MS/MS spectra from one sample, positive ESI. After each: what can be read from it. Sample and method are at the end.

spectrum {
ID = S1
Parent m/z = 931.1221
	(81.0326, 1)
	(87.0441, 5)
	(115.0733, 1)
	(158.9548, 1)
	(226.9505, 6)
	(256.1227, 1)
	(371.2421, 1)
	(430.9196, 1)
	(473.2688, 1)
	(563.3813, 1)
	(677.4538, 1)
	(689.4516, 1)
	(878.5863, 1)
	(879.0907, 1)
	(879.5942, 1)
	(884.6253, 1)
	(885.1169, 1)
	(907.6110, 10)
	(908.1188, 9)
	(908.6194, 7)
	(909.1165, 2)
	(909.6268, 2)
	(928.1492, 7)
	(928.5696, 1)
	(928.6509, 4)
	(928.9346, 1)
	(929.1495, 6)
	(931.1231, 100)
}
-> Neutral losses: CH2O2 to 885.1169. Fragments with one fitting formula: 87.0441 C4H7O2+. RT 580 s.

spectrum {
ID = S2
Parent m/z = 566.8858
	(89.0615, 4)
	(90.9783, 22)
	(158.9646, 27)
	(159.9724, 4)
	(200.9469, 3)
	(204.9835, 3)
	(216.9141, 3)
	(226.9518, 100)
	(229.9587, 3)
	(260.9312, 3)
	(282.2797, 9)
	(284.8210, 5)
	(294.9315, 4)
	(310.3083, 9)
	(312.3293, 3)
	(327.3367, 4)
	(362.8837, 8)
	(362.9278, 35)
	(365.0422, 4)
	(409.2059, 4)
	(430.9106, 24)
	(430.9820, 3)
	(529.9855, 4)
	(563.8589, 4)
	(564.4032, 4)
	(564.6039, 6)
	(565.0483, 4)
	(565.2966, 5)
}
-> Reads as inorganic or metal-containing ion. Confidence 0.80. RT 590 s.

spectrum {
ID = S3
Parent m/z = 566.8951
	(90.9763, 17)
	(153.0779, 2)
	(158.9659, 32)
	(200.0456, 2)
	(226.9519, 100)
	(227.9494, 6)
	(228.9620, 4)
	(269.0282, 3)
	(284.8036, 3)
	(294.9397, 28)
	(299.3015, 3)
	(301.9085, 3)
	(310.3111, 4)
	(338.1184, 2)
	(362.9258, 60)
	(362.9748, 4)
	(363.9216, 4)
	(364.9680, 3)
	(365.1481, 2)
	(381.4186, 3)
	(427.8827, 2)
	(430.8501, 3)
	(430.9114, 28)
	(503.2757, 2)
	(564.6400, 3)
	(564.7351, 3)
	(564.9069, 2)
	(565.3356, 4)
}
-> Reads as inorganic or metal-containing ion. Confidence 0.80. RT 602 s.

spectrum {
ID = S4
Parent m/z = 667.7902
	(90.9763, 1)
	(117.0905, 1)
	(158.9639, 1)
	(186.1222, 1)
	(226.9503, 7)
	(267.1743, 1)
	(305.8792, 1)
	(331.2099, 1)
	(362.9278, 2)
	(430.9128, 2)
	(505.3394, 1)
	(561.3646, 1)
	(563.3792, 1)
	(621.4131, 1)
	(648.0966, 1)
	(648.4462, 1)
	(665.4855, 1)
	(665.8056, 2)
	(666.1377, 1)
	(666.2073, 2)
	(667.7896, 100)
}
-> Reads as inorganic or metal-containing ion. A better scan would help confirm this. Confidence 0.78. RT 596 s.

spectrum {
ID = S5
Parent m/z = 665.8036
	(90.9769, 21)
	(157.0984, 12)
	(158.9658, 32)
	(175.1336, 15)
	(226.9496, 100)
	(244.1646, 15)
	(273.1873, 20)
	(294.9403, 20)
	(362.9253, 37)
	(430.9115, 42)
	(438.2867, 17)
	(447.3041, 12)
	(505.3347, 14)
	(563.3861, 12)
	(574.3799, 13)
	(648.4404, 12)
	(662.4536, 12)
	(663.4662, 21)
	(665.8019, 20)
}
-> Reads as inorganic or metal-containing ion. Confidence 0.80. RT 595 s.

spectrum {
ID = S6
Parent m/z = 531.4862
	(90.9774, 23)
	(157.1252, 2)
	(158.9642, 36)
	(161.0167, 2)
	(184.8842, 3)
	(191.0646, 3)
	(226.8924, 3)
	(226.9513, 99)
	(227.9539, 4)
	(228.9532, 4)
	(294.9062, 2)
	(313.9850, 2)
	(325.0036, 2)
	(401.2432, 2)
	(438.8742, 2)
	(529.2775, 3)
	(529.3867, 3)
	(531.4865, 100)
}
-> Ion formula C32H64N2NaO2+; adduct and structure open. Another ion of the same compound would help confirm this. Some main peaks are unassigned, so the spectrum may be mixed. RT 581 s.

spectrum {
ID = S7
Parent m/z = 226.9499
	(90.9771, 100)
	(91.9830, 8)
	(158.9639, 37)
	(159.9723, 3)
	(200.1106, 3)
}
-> Reads as inorganic or metal-containing ion. Confidence 0.80. RT 584 s.

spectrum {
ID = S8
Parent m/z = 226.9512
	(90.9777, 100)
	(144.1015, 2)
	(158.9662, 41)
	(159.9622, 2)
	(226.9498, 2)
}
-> Reads as inorganic or metal-containing ion. Confidence 0.80. RT 580 s.

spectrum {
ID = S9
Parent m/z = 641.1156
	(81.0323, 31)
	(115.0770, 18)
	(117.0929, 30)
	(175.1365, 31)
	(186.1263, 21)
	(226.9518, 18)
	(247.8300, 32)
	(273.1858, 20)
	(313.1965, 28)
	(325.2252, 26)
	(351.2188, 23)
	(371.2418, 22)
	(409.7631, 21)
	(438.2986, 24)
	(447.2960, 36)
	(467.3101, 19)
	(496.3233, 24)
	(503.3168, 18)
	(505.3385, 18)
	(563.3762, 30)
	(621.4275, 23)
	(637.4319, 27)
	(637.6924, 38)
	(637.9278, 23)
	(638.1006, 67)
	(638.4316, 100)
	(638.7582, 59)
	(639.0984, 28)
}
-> Ion formula probably C30H25O16+. A better scan would help confirm this. Some main peaks are unassigned, so the spectrum may be mixed. RT 585 s.

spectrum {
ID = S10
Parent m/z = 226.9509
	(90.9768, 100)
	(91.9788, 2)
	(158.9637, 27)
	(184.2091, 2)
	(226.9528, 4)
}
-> Reads as salt cluster ion (C3HO4F3Na3+). Confidence 0.97. RT 608 s.

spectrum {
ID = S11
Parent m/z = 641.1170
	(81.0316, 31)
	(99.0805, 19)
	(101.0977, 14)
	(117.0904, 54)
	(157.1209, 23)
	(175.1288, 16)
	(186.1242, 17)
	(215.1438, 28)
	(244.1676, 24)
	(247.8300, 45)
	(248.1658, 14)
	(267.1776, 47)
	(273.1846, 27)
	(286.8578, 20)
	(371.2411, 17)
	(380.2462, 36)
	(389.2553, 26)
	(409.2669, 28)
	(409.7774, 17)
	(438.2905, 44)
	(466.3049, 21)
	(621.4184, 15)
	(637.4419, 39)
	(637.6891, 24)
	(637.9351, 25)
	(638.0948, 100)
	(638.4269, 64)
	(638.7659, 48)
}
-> Ion formula probably C30H25O16+. A better scan would help confirm this. Some main peaks are unassigned, so the spectrum may be mixed. RT 586 s.

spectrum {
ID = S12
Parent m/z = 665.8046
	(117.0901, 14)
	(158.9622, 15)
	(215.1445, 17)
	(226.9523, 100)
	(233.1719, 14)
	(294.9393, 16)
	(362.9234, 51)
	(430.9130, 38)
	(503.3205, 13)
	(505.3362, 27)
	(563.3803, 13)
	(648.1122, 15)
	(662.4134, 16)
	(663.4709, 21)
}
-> Reads as inorganic or metal-containing ion. A better scan would help confirm this. Confidence 0.78. RT 596 s.

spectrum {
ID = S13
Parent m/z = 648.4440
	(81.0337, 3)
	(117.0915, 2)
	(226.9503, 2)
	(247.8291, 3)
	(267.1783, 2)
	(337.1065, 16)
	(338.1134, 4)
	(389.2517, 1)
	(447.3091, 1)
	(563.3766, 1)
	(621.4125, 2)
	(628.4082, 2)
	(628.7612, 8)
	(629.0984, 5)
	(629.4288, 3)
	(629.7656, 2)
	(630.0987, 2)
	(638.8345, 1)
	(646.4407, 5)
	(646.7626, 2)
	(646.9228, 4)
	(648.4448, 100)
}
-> Fragments with one fitting formula: 117.0915 C6H13O2+, 81.0337 C5H5O+. RT 580 s.

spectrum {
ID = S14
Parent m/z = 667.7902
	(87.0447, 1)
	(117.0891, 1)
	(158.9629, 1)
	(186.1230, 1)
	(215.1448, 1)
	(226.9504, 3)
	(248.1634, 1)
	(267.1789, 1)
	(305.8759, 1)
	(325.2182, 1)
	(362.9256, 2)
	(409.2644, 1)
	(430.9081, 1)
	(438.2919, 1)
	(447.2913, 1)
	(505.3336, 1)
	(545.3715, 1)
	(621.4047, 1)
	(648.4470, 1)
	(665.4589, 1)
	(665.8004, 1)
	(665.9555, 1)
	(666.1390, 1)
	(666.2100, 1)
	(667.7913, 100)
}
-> Reads as inorganic or metal-containing ion. A better scan would help confirm this. Confidence 0.78. RT 597 s.

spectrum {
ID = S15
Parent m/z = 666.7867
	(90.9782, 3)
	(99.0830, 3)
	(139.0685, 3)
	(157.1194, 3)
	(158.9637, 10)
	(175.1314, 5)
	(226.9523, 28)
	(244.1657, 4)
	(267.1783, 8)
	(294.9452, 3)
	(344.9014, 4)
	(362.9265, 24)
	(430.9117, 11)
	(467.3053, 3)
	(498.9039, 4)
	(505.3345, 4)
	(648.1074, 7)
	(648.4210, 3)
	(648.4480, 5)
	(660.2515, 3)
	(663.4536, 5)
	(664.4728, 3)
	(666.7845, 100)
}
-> Reads as inorganic or metal-containing ion. Confidence 0.80. RT 595 s.

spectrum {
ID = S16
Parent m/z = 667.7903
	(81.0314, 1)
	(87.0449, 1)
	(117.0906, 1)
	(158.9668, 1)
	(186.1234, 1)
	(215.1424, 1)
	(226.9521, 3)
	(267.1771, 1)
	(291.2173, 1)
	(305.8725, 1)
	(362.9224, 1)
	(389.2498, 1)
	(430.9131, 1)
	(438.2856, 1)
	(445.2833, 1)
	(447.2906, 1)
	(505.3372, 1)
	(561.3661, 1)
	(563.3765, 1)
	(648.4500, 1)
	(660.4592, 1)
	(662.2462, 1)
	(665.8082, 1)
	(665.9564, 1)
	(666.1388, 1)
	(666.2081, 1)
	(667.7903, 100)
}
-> Reads as inorganic or metal-containing ion. A better scan would help confirm this. Confidence 0.78. RT 598 s.

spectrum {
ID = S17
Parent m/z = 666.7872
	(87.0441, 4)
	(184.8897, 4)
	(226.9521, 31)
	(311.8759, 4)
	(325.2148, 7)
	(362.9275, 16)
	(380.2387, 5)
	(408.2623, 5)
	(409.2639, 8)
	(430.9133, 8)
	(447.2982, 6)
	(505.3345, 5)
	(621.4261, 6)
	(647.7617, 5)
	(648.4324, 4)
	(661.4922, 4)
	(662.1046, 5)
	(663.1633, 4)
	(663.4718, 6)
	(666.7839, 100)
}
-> Reads as inorganic or metal-containing ion. A better scan would help confirm this. Confidence 0.78. RT 596 s.

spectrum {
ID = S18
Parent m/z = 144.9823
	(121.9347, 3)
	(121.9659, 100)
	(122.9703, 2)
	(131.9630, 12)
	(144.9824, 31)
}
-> Reads as inorganic or metal-containing ion. Confidence 0.80. RT 581 s.

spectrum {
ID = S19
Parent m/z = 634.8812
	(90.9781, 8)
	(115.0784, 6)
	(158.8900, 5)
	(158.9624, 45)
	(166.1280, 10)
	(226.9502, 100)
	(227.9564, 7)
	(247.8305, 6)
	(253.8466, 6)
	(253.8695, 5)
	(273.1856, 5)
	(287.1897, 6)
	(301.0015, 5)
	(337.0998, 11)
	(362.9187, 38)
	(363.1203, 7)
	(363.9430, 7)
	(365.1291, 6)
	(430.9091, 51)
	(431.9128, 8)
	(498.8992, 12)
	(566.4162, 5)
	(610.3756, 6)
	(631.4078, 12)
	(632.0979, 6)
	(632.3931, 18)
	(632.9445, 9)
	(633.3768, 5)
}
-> Reads as inorganic or metal-containing ion. Confidence 0.80. RT 593 s.

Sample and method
Source: Homo sapiens
Instrument: maXis
Preparation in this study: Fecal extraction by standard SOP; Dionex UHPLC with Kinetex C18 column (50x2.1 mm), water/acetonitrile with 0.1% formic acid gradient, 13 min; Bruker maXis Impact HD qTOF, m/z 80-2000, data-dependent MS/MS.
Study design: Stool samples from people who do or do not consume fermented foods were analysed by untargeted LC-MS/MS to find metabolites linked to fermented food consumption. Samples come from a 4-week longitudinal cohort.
Run details: material: feces
Dataset: Danone fermentation study
Tags: fecal, fermentation, fermented foods
Accession: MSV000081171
